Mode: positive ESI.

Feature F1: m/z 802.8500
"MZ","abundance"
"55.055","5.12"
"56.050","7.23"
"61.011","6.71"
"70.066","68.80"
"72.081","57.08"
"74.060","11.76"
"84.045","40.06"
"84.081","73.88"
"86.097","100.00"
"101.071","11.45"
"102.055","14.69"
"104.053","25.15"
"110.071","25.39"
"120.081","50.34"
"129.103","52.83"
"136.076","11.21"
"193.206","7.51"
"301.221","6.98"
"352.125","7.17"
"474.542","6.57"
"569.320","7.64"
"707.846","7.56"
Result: Low-mass fragments fit 136.076 C8H10NO+, 120.081 C8H10N+, 110.071 C5H8N3+, 102.055 C4H8NO2+, 101.071 C4H9N2O+, 86.097 C5H12N+, 84.081 C5H10N+, 84.045 C4H6NO+, 74.060 C3H8NO+, 72.081 C4H10N+, 70.066 C4H8N+, 56.050 C3H6N+, 55.055 C4H7+. It comes off at 4.2 min.

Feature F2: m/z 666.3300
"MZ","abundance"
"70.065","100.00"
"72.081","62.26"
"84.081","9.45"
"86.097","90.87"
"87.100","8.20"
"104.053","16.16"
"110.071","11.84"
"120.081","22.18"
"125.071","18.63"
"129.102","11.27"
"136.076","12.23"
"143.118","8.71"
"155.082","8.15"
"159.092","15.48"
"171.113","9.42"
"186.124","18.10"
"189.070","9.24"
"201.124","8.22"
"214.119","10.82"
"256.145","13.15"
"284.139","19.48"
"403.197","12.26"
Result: Low-mass fragments fit 171.113 C8H15N2O2+, 159.092 C10H11N2+, 155.082 C7H11N2O2+, 143.118 C7H15N2O+, 136.076 C8H10NO+, 125.071 C6H9N2O+, 120.081 C8H10N+, 110.071 C5H8N3+, 86.097 C5H12N+, 84.081 C5H10N+, 72.081 C4H10N+, 70.065 C4H8N+. It comes off at 3.1 min.

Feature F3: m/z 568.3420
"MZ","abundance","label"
"70.065","100.00","C4H8N+"
"72.081","6.76","C4H10N+"
"84.081","7.97","C5H10N+"
"86.096","10.93","C5H12N+"
"87.055","7.17","C3H7N2O+"
"110.072","35.55","C5H8N3+"
"122.952","8.04",""
"127.087","5.82","C6H11N2O+"
"127.953","6.37",""
"129.102","11.23",""
"147.114","9.29","C6H15N2O2+"
"182.870","6.82",""
"183.150","27.76","C10H19N2O+"
"199.887","6.18",""
"209.107","6.13","C14H13N2+"
"211.145","8.93","C11H19N2O2+"
"212.103","6.85","C9H14N3O3+"
"226.155","12.84","C11H20N3O2+"
"232.174","6.71",""
"244.166","27.76","C11H22N3O3+"
"308.799","7.07",""
"568.348","12.30","C24H47N7NaO7+ (precursor)"
Result: Tentative composition C24H47N7NaO7+. Another ion of the same compound would help confirm this. (p = 0.56). It comes off at 1.4 min.

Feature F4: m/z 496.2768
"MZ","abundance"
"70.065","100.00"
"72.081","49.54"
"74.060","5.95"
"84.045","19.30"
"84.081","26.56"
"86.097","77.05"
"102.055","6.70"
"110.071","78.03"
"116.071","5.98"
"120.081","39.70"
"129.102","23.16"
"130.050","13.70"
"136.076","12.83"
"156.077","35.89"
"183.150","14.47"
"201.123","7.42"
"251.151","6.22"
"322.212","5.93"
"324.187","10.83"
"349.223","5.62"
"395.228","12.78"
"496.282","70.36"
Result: Low-mass fragments fit 156.077 C6H10N3O2+, 136.076 C8H10NO+, 130.050 C5H8NO3+, 120.081 C8H10N+, 116.071 C5H10NO2+, 110.071 C5H8N3+, 102.055 C4H8NO2+, 86.097 C5H12N+, 84.081 C5H10N+, 84.045 C4H6NO+, 74.060 C3H8NO+, 72.081 C4H10N+, 70.065 C4H8N+. Tentative formulas, best first: C23H38N5O7+ 0.16. It comes off at 2.1 min.

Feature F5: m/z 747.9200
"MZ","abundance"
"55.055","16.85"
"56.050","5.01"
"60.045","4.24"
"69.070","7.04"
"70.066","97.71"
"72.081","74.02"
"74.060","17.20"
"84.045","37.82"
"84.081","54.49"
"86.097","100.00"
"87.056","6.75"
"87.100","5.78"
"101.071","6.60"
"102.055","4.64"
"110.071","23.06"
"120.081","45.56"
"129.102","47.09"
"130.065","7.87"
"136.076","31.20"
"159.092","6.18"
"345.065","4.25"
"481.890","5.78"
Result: Low-mass fragments fit 159.092 C10H11N2+, 136.076 C8H10NO+, 130.065 C9H8N+, 120.081 C8H10N+, 110.071 C5H8N3+, 101.071 C4H9N2O+, 87.056 C3H7N2O+, 86.097 C5H12N+, 84.081 C5H10N+, 84.045 C4H6NO+, 74.060 C3H8NO+, 72.081 C4H10N+, 70.066 C4H8N+, 69.070 C5H9+, 56.050 C3H6N+, 55.055 C4H7+. It comes off at 4.8 min.

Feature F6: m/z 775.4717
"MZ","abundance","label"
"70.065","97.17","C4H8N+"
"72.081","42.02","C4H10N+"
"84.045","8.39","C4H6NO+"
"84.081","25.46","C5H10N+"
"86.097","100.00","C5H12N+"
"87.100","7.26",""
"101.071","20.72","C4H9N2O+"
"104.053","6.92",""
"110.072","7.21","C5H8N3+"
"120.081","31.45","C8H10N+"
"129.102","32.86",""
"136.076","7.29","C8H10NO+"
"159.092","29.98","C10H11N2+"
"176.918","5.93",""
"181.097","8.00","C9H13N2O2+"
"201.106","7.45",""
"215.139","7.21","C10H19N2O3+"
"271.785","5.95",""
"543.237","6.03",""
"614.348","6.78","C25H49N7NaO9+ loss of C11H15N"
"766.854","6.13",""
"775.471","10.94","C36H64N8NaO9+ (precursor)"
Result: Ion C36H64N8NaO9+, likely [M+Na]+ of C36H64N8O9; structure open. Another ion of the same compound would help confirm this. (p = 0.74). It comes off at 3.5 min.

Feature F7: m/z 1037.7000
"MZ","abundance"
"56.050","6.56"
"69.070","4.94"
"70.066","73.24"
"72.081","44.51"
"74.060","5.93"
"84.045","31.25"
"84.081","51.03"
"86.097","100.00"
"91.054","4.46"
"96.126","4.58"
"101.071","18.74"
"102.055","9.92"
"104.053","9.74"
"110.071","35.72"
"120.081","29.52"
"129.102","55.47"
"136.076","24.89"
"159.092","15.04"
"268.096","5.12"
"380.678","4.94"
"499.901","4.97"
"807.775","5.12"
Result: Low-mass fragments fit 159.092 C10H11N2+, 136.076 C8H10NO+, 120.081 C8H10N+, 110.071 C5H8N3+, 102.055 C4H8NO2+, 101.071 C4H9N2O+, 86.097 C5H12N+, 84.081 C5H10N+, 84.045 C4H6NO+, 74.060 C3H8NO+, 72.081 C4H10N+, 70.066 C4H8N+, 56.050 C3H6N+. It comes off at 5.1 min.

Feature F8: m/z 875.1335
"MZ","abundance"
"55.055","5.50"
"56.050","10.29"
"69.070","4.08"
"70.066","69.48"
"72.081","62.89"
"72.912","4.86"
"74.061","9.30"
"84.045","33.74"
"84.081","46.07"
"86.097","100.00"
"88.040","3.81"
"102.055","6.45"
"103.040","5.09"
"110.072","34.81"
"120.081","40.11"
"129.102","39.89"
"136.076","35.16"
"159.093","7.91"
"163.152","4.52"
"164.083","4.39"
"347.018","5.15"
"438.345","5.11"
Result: Low-mass fragments fit 136.076 C8H10NO+, 120.081 C8H10N+, 110.072 C5H8N3+, 103.040 C4H7O3+, 102.055 C4H8NO2+, 86.097 C5H12N+, 84.081 C5H10N+, 84.045 C4H6NO+, 74.061 C3H8NO+, 72.081 C4H10N+, 70.066 C4H8N+, 56.050 C3H6N+, 55.055 C4H7+. It comes off at 4.8 min.

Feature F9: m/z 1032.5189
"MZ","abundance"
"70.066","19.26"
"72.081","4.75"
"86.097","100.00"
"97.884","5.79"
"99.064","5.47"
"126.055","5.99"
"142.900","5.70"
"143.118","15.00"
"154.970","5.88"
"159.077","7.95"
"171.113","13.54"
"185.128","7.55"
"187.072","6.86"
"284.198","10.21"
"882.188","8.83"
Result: Low-mass fragments fit 171.113 C8H15N2O2+, 159.077 C6H11N2O3+, 143.118 C7H15N2O+, 126.055 C6H8NO2+, 86.097 C5H12N+, 70.066 C4H8N+. It comes off at 2.8 min.

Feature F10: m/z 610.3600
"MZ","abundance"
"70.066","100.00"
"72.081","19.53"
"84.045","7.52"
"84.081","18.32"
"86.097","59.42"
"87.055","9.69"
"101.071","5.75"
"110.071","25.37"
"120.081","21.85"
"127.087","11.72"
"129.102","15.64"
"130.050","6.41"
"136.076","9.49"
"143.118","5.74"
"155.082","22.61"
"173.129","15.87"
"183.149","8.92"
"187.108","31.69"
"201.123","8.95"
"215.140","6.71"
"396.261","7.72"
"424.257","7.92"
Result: Low-mass fragments fit 173.129 C8H17N2O2+, 155.082 C7H11N2O2+, 143.118 C7H15N2O+, 136.076 C8H10NO+, 130.050 C5H8NO3+, 127.087 C6H11N2O+, 120.081 C8H10N+, 110.071 C5H8N3+, 101.071 C4H9N2O+, 87.055 C3H7N2O+, 86.097 C5H12N+, 84.081 C5H10N+, 84.045 C4H6NO+, 72.081 C4H10N+, 70.066 C4H8N+. Tentative formulas, best first: C33H48N5O6+ 0.16. It comes off at 2.7 min.

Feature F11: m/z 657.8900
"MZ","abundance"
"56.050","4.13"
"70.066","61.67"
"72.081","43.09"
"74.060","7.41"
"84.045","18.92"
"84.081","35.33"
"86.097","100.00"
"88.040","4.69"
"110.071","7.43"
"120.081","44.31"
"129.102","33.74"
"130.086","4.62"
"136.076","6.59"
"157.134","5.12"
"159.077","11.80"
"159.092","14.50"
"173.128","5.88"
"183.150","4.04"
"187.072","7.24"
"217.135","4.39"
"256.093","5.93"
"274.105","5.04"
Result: Low-mass fragments fit 173.128 C8H17N2O2+, 159.092 C10H11N2+, 159.077 C6H11N2O3+, 157.134 C8H17N2O+, 136.076 C8H10NO+, 120.081 C8H10N+, 110.071 C5H8N3+, 86.097 C5H12N+, 84.081 C5H10N+, 84.045 C4H6NO+, 74.060 C3H8NO+, 72.081 C4H10N+, 70.066 C4H8N+. It comes off at 4.0 min.

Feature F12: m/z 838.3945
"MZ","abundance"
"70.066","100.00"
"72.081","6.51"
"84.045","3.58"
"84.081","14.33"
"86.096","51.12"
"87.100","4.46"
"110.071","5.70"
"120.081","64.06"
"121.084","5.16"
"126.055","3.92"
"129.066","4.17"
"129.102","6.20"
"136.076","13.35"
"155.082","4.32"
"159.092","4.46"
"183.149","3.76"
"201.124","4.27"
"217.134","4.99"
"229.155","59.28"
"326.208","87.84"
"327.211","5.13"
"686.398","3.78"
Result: Low-mass fragments fit 136.076 C8H10NO+, 120.081 C8H10N+, 110.071 C5H8N3+, 86.096 C5H12N+, 84.081 C5H10N+, 72.081 C4H10N+, 70.066 C4H8N+. It comes off at 3.2 min.

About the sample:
Organism: Mus musculus
Mass spectrometer: Q Exactive
Run details: method: reverse phase C18, positive ESI, Q Exactive; extract: methanol-water (1:1); material: duodenum
Title: ABX 3D Mouse Plates 1-16
